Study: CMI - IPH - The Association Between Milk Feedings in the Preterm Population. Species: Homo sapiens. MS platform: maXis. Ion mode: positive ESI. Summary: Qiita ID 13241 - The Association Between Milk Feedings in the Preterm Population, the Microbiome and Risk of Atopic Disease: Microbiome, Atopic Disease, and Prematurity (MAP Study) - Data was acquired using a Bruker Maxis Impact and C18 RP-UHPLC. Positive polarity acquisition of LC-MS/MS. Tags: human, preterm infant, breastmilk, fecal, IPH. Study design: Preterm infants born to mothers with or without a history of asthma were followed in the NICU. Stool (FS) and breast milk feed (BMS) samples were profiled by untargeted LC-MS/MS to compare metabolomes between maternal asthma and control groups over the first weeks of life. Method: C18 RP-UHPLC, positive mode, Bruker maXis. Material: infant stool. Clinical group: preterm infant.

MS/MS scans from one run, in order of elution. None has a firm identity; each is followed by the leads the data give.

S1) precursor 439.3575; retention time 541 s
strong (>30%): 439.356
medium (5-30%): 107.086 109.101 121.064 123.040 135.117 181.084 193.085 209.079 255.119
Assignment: Tentative composition C30H47O2+.

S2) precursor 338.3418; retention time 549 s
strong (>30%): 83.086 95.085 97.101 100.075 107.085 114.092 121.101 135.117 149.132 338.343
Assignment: Ion C22H44NO+, likely [M+H]+ of C22H43NO; structure open. Class: Fatty Acyls.

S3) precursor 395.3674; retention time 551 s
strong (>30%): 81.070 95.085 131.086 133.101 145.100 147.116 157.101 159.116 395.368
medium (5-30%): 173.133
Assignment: Tentative composition C29H47+. Class: Steroids and steroid derivatives.
Structure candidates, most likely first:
  Ikshusterol, CCC(CCC(C)C1CCC2C3C(O)C=C4CC(O)CCC4(C)C3CCC12C)C(C)C as [M+H-2H2O]+ (0.19)
  Stigmast-4-ene-3,6-diol, CCC(CCC(C)C1CCC2C3CC(O)C4=CC(O)CCC4(C)C3CCC12C)C(C)C as [M+H-2H2O]+ (0.04)
  CCC(CCC(C)C1CCC2C3C=CC4=CC=CCC4(C)C3CCC12C)C(C)C as [M+H]+ (0.04)
  none of these (0.73)
